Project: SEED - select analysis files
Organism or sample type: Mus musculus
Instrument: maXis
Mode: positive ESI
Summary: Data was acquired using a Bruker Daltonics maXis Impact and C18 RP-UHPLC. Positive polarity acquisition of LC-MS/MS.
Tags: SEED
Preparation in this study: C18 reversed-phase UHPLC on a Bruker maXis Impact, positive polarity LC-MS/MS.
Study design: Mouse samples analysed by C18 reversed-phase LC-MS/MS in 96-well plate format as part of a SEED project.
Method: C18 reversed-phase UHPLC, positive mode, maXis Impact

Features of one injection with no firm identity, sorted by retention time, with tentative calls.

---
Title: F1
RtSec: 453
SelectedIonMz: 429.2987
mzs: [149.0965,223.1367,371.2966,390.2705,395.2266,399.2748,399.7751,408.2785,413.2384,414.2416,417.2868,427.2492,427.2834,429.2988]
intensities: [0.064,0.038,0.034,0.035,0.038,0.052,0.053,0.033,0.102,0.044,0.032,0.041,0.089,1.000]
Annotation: Ion formula probably C25H42NaO4+. A better scan would help confirm this.

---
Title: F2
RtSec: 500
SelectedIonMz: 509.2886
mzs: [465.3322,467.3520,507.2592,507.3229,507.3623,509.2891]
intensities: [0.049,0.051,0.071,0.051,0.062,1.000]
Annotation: Ion formula C29H42NaO6+; adduct and structure open. Another ion of the same compound would help confirm this.

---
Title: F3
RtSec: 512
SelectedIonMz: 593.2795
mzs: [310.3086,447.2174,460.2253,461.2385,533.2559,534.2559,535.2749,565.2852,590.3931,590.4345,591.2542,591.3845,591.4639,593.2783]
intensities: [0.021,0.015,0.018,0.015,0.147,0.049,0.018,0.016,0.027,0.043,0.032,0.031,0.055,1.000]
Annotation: Losses from the precursor: CO to 565.2852, C5H8O4 to 461.2385.

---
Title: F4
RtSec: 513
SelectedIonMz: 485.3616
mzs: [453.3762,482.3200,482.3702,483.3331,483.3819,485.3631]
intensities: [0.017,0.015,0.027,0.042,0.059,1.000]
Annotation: Ion formula probably C29H50NaO4+. Another ion of the same compound would help confirm this.

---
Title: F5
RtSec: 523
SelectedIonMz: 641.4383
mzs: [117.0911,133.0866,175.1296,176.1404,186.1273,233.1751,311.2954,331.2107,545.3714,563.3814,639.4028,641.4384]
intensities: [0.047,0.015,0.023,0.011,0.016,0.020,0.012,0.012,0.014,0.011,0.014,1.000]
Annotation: Fragments with one fitting formula: 133.0866 C6H13O3+, 117.0911 C6H13O2+. Commonly read as 133.0866 (polyethylene glycol unit), though other structures fit.

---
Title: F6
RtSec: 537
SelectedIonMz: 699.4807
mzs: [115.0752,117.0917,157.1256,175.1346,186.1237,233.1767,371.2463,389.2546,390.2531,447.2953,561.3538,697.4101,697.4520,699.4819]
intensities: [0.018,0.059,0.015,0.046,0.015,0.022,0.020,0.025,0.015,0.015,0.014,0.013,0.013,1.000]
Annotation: Fragments with one fitting formula: 117.0917 C6H13O2+, 115.0752 C6H11O2+.

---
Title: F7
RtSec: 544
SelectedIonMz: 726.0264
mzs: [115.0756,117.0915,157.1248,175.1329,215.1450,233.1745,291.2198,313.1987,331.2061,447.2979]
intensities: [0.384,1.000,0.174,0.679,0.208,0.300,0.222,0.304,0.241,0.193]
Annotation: Fragments with one fitting formula: 117.0915 C6H13O2+, 115.0756 C6H11O2+.

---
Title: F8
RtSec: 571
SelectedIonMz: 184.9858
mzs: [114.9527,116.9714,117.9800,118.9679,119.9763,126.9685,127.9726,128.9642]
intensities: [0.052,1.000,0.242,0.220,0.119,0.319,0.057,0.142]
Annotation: Reads as inorganic or metal-containing ion.

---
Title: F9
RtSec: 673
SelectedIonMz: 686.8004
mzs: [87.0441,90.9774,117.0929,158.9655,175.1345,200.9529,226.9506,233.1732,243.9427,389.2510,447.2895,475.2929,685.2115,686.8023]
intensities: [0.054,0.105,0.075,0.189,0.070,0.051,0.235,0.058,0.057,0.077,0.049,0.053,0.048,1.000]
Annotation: Reads as inorganic or metal-containing ion. A better scan would help confirm this.

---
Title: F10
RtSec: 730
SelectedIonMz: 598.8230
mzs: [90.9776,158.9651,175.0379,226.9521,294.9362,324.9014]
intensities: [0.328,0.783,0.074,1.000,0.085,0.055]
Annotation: Reads as inorganic or metal-containing ion.
